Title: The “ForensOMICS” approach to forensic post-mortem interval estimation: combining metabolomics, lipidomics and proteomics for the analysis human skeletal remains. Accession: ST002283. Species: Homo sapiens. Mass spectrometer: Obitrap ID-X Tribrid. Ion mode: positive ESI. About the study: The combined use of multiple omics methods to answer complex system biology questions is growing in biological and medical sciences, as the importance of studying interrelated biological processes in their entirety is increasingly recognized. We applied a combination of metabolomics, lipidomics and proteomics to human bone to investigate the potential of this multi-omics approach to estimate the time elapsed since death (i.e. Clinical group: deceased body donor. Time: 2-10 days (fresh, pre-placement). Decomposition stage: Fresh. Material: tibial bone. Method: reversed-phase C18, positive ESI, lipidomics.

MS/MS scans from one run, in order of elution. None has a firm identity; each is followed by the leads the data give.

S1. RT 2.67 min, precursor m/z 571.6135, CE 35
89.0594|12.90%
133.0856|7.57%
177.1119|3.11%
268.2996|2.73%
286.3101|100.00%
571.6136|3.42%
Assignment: Possibly a dimer of the ion at 286.3101. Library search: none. No formula scored well. Small ions: 89.0594 C4H9O2+. The spectrum may be mixed.

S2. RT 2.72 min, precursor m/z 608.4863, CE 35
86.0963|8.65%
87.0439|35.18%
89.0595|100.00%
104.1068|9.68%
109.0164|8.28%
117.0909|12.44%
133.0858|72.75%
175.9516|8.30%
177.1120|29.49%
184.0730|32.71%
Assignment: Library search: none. No formula scored well. Small ions: 117.0909 C6H13O2+, 104.1068 C5H14NO+, 89.0595 C4H9O2+, 87.0439 C4H7O2+, 86.0963 C5H12N+. Often a marker: 89.0595 (polyethylene glycol unit); isomers are possible.

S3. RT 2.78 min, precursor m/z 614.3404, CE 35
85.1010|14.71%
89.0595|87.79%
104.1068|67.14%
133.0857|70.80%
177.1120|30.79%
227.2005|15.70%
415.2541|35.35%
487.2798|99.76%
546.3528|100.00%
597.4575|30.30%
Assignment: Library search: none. No formula scored well. Small ions: 104.1068 C5H14NO+, 89.0595 C4H9O2+, 85.1010 C6H13+. Often a marker: 104.1068 (choline), 89.0595 (polyethylene glycol unit); isomers are possible. The spectrum may be mixed.

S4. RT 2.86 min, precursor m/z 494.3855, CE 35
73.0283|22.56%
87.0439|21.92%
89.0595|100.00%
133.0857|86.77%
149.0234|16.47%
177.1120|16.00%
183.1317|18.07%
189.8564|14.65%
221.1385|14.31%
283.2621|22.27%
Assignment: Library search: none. No formula scored well. Small ions: 89.0595 C4H9O2+, 87.0439 C4H7O2+, 73.0283 C3H5O2+. Often a marker: 89.0595 (polyethylene glycol unit); isomers are possible.

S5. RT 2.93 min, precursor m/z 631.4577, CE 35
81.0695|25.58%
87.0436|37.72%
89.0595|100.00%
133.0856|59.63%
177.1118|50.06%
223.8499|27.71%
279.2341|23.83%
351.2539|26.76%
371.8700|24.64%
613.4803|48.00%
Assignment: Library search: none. No formula scored well. Small ions: 89.0595 C4H9O2+, 87.0436 C4H7O2+, 81.0695 C6H9+. Often a marker: 89.0595 (polyethylene glycol unit); isomers are possible.

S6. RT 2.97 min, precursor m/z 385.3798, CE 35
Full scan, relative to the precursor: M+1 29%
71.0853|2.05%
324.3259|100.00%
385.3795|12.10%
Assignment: Tentatively N,N-dimethyl-3-(octadecanoylamino)propan-1-amine oxide, CCCCCCCCCCCCCCCCCC(=O)NCCC[N+](C)(C)[O-] or a related isomer (C23H48N2O2, [M+H]+). This scan alone may not settle the call.
Ranked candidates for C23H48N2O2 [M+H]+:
N,N-dimethyl-3-(octadecanoylamino)propan-1-amine oxide, CCCCCCCCCCCCCCCCCC(=O)NCCC[N+](C)(C)[O-] 50%
CC(C)CCCCCCCCCCCCCCC(=O)NCCC[N+](C)(C)[O-] 4%
something else 46%
Assigned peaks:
324.3259 C21H42NO+
385.3795 C23H49N2O2+ (precursor)

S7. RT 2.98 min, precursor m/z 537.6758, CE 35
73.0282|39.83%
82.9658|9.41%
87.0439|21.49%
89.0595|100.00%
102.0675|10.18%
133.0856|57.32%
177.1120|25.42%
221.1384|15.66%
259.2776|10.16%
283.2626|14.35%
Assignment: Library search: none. No formula scored well. Small ions: 89.0595 C4H9O2+, 87.0439 C4H7O2+, 73.0282 C3H5O2+. Often a marker: 89.0595 (polyethylene glycol unit); isomers are possible. The spectrum may be mixed.

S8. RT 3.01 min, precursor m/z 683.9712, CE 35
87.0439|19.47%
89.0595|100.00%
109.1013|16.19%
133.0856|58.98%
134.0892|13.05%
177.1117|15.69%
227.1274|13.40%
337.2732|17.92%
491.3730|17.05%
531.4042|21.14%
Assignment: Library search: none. No formula scored well. Small ions: 109.1013 C8H13+, 89.0595 C4H9O2+, 87.0439 C4H7O2+. Often a marker: 89.0595 (polyethylene glycol unit); isomers are possible. The spectrum may be mixed.

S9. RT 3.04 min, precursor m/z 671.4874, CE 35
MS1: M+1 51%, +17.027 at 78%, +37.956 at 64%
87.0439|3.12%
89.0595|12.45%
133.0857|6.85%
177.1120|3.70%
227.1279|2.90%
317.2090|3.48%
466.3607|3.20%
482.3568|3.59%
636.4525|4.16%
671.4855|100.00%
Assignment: Ion formula probably C39H68NaO7+.
Assigned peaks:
87.0439 C4H7O2+
227.1279 C12H19O4+
317.2090 C18H30NaO3+
671.4855 C39H68NaO7+ (precursor)

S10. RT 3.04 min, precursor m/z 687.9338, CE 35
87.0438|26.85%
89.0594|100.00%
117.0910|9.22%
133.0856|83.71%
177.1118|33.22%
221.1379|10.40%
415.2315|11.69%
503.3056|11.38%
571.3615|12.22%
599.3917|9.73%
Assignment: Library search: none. No formula scored well. Small ions: 117.0910 C6H13O2+, 89.0594 C4H9O2+, 87.0438 C4H7O2+. Often a marker: 89.0594 (polyethylene glycol unit); isomers are possible. The spectrum may be mixed.

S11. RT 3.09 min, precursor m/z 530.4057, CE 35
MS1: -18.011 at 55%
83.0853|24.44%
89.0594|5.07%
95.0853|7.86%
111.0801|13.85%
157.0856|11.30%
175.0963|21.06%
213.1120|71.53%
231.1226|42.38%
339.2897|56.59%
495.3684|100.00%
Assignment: Ion formula probably C29H56NO7+.
Assigned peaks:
83.0853 C6H11+
95.0853 C7H11+
111.0801 C7H11O+
157.0856 C8H13O3+
175.0963 C8H15O4+
213.1120 C11H17O4+
231.1226 C11H19O5+
339.2897 C21H39O3+
495.3684 C29H51O6+

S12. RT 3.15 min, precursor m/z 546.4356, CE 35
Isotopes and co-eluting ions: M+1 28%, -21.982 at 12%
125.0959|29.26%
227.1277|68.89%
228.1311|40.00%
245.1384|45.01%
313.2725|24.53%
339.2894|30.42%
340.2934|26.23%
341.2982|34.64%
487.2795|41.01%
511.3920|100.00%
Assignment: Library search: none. No formula scored well. Small ions: 125.0959 C8H13O+.

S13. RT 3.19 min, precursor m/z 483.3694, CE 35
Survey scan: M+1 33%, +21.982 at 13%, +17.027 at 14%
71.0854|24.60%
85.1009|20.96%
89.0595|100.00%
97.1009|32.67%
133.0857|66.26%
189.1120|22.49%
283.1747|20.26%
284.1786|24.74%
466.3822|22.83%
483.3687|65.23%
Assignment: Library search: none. No formula scored well. Small ions: 97.1009 C7H13+, 89.0595 C4H9O2+, 85.1009 C6H13+, 71.0854 C5H11+. Often a marker: 89.0595 (polyethylene glycol unit); isomers are possible.

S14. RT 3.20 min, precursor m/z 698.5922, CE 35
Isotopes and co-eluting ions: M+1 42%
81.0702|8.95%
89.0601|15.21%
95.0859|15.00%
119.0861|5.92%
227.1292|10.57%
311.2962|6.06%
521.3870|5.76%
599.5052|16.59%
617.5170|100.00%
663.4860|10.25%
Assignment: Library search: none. No formula scored well. Small ions: 95.0859 C7H11+, 89.0601 C4H9O2+, 81.0702 C6H9+. Often a marker: 89.0601 (polyethylene glycol unit); isomers are possible.

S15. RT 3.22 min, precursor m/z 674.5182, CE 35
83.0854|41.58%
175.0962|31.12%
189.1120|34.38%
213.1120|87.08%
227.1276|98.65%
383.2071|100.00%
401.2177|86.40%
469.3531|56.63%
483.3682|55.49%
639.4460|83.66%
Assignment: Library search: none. No formula scored well. Small ions: 83.0854 C6H11+. The spectrum may be mixed.
